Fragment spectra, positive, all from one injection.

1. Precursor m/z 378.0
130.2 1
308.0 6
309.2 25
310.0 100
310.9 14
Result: Likely Prochloraz, CCCN(CCOc1c(Cl)cc(Cl)cc1Cl)C(=O)n1ccnc1 (C15H16Cl3N3O2, [M+H]+). The selected precursor is its M+2 isotope peak. Confidence 0.86. RT = 4.6 min Energy setting: 35.

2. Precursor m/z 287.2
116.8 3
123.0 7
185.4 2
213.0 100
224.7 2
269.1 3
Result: Tentative composition C18H23O3+. This spectrum alone may not be enough to confirm it. RT = 5.7 min Energy setting: 35.

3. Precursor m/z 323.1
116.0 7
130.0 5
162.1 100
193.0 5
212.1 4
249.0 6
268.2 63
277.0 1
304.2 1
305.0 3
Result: Tentative composition C17H23O6+. This spectrum alone may not be enough to confirm it. RT = 11.0 min Energy setting: 35.

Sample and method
Source given for the study: Lotus japonicus
Acquired on: LTQ-FT (Thermo Fisher Scientific)
Run details: ecotype: MG-20; organism: Lotus japonicus; tissue: flower
Study: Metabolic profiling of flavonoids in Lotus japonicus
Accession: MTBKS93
